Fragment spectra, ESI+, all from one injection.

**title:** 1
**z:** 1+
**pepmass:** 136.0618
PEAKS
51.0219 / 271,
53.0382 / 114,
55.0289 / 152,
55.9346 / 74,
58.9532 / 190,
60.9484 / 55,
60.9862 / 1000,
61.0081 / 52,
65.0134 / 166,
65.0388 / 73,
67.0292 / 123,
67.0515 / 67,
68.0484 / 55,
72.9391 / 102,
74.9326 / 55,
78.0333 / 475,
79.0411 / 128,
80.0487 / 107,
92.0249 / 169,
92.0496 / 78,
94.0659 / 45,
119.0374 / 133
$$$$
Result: The ion is C5H6N5+. Eluted at 21 s.

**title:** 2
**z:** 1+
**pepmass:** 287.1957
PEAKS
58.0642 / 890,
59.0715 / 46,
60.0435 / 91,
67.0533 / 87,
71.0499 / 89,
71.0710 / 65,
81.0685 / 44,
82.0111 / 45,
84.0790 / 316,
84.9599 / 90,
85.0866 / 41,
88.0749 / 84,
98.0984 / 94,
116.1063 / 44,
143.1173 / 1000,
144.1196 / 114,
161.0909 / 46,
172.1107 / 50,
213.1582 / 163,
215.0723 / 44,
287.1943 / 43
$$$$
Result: Low-mass fragments fit 88.0749 C4H10NO+, 60.0435 C2H6NO+, 58.0642 C3H8N+. Eluted at 38 s.

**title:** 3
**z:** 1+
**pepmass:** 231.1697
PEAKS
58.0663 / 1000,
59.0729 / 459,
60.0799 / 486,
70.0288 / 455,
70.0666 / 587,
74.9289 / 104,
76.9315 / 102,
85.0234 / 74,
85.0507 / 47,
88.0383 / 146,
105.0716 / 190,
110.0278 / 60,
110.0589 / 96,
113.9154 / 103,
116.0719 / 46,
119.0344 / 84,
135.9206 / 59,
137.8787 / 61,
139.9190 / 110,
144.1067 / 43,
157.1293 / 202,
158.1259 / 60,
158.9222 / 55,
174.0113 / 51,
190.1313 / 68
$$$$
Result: Ion C11H23N2O3+, likely [M+H]+ of C11H22N2O3; structure open. Estimated probability 0.82. Eluted at 41 s.
Annotated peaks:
- 116.0719 C5H10NO2+
- 110.0589 C6H8NO+
- 88.0383 C3H6NO2+
- 70.0288 C3H4NO+
- 60.0799 C3H10N+
- 58.0663 C3H8N+

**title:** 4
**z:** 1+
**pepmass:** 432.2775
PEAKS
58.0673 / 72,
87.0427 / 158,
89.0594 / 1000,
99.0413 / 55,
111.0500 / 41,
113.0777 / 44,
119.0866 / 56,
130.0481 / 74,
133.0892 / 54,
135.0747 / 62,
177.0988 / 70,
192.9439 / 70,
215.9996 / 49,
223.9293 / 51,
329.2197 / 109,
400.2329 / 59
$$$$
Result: Low-mass fragments fit 89.0594 C4H9O2+, 87.0427 C4H7O2+. Often a marker: 89.0594 (polyethylene glycol unit); isomers are possible. Eluted at 63 s.

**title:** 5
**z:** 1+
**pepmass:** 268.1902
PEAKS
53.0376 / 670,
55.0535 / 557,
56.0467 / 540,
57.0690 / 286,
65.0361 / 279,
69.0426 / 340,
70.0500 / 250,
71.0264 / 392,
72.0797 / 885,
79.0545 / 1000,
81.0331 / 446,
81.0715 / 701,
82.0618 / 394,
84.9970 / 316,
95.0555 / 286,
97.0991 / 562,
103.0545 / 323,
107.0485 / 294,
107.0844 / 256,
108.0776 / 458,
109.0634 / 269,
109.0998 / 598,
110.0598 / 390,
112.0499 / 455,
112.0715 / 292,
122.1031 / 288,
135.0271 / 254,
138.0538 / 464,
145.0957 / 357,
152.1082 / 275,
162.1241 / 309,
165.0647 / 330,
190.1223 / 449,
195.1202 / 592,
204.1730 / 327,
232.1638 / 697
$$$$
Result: Ion C15H26NO3+, likely [M+H]+ of C15H25NO3; structure open. Eluted at 65 s.

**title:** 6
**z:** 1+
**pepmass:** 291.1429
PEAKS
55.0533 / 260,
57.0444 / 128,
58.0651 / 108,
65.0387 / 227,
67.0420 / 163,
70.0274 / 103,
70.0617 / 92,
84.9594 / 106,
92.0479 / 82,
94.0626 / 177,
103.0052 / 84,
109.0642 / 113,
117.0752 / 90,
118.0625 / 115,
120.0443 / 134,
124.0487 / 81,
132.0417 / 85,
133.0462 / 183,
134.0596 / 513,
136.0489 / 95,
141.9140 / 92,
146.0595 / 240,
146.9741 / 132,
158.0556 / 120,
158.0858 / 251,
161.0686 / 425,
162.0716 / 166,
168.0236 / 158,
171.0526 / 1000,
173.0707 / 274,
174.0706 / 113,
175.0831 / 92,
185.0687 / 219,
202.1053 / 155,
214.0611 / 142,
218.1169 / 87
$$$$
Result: Low-mass fragments fit 70.0274 C3H4NO+, 65.0387 C5H5+, 58.0651 C3H8N+, 57.0444 C2H5N2+, 55.0533 C4H7+. Eluted at 65 s.

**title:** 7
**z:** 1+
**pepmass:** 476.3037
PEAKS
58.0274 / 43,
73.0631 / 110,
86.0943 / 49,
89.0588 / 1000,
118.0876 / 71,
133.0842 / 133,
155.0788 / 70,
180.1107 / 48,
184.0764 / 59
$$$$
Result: [M+NH4]+ of C20H42O11, probably decaethylene glycol, OCCOCCOCCOCCOCCOCCOCCOCCOCCOCCO. Likely class: Organooxygen compounds. Estimated probability 0.83. Eluted at 66 s.
Annotated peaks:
- 184.0764 C12H10NO+
- 89.0588 C4H9O2+ (*CCOCCO)
Ranked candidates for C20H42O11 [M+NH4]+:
- decaethylene glycol, OCCOCCOCCOCCOCCOCCOCCOCCOCCOCCO (0.83)
- none of these (0.17)

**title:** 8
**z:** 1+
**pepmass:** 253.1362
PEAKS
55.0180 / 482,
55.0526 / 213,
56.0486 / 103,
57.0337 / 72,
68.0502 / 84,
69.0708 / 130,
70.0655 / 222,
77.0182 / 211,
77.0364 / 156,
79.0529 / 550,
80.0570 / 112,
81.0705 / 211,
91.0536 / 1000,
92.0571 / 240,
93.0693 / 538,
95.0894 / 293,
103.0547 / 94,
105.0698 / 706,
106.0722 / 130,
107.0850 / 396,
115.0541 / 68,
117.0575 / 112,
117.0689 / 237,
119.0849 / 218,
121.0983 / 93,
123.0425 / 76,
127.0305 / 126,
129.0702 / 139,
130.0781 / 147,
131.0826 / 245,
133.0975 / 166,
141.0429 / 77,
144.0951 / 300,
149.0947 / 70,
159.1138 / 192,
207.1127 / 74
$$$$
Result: Low-mass fragments fit 129.0702 C10H9+, 105.0698 C8H9+, 103.0547 C8H7+, 81.0705 C6H9+, 70.0655 C4H8N+, 69.0708 C5H9+, 68.0502 C4H6N+, 57.0337 C3H5O+, 56.0486 C3H6N+, 55.0180 C3H3O+. Often a marker: 70.0655 (proline immonium); isomers are possible. Tentative formulas, best first: C13H21N2OS+ 0.37. Eluted at 80 s.

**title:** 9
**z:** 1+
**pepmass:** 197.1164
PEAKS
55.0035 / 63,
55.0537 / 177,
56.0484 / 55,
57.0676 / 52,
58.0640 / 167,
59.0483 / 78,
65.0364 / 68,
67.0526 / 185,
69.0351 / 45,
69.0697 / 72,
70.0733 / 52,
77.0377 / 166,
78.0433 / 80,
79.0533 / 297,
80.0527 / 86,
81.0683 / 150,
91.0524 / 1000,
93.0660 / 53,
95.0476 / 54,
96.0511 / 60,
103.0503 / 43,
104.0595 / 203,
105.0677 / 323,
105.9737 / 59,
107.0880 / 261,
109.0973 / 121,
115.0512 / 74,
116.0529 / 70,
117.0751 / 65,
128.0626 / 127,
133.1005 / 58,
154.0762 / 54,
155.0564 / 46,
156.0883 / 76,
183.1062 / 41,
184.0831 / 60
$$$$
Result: The ion is C11H17O3+. Much of the strong signal is not assigned to this ion. Eluted at 89 s.

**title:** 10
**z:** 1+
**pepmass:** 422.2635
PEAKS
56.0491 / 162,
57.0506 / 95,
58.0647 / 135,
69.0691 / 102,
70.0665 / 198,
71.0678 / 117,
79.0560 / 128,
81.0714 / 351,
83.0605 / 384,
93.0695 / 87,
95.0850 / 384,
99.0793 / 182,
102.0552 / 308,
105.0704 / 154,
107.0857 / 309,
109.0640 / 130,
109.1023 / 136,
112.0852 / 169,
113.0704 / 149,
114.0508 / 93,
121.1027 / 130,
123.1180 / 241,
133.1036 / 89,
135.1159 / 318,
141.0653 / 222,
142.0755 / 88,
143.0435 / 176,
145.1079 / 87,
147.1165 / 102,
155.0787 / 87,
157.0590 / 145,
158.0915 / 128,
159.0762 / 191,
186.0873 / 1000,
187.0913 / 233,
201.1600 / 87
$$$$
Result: Low-mass fragments fit 143.0435 C5H7N2O3+, 123.1180 C9H15+, 109.1023 C8H13+, 107.0857 C8H11+, 105.0704 C8H9+, 102.0552 C4H8NO2+, 83.0605 C4H7N2+, 70.0665 C4H8N+, 69.0691 C5H9+, 58.0647 C3H8N+, 56.0491 C3H6N+. Often a marker: 70.0665 (proline immonium); isomers are possible. Tentative formulas, best first: C22H36N3O5+ 0.17. Eluted at 102 s.

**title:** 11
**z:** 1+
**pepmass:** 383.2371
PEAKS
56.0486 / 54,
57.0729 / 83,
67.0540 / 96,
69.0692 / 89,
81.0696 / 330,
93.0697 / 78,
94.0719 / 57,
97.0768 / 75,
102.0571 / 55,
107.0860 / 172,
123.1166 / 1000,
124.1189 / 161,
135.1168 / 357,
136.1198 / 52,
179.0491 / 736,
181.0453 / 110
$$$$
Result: Low-mass fragments fit 135.1168 C10H15+, 123.1166 C9H15+, 107.0860 C8H11+, 97.0768 C5H9N2+, 93.0697 C7H9+, 69.0692 C5H9+, 67.0540 C5H7+, 56.0486 C3H6N+. Eluted at 104 s.

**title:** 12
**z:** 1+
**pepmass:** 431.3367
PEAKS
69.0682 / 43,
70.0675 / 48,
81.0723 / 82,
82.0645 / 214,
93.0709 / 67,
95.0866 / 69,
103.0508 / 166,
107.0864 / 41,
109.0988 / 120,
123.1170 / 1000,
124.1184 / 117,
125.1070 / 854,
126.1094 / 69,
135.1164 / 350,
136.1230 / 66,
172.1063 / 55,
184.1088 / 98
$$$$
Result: Low-mass fragments fit 125.1070 C7H13N2+, 123.1170 C9H15+, 95.0866 C7H11+, 93.0709 C7H9+. Tentative formulas, best first: C25H43N4O2+ 0.16. Eluted at 105 s.

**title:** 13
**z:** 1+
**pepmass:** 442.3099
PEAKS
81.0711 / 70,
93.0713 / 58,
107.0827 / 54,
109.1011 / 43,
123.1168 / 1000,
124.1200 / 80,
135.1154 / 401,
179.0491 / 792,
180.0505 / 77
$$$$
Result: Low-mass fragments fit 123.1168 C9H15+, 93.0713 C7H9+, 81.0711 C6H9+. Eluted at 105 s.

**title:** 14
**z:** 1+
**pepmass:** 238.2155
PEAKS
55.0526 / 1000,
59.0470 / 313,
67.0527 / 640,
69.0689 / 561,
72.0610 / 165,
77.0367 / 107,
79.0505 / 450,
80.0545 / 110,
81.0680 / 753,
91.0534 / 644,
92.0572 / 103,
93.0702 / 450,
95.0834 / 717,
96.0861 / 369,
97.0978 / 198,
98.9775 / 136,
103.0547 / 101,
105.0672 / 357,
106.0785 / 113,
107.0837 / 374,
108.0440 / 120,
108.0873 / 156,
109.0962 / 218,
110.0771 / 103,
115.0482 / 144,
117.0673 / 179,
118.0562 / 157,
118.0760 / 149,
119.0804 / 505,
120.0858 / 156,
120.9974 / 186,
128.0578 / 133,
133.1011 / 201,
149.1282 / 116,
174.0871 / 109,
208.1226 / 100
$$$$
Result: Ion formula probably C15H28NO+. This scan alone may not settle the call. Much of the strong signal is not assigned to this ion. Eluted at 107 s.

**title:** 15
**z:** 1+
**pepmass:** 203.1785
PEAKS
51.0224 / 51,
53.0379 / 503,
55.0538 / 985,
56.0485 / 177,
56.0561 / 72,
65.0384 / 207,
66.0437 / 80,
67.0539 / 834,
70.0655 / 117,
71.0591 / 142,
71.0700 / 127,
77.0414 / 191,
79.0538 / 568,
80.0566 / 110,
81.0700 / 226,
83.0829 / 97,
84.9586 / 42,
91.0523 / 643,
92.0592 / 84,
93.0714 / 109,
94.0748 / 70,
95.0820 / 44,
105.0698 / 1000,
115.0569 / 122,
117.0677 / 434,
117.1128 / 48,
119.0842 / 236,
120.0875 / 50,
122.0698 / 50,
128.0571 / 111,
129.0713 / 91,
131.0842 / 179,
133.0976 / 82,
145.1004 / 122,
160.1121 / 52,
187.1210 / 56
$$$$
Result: Low-mass fragments fit 105.0698 C8H9+, 81.0700 C6H9+, 65.0384 C5H5+, 55.0538 C4H7+. Eluted at 111 s.

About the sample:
Source given for the study: Marine sponges, algae and tunicates
Study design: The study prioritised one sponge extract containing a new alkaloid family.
Extract: n-BuOH partition of EtOH extract
Method: UPLC-QTOF MS/MS, Agilent 6545
Material: marine sponge n-BuOH extract
Title: Marine Specimens Lab
Accession: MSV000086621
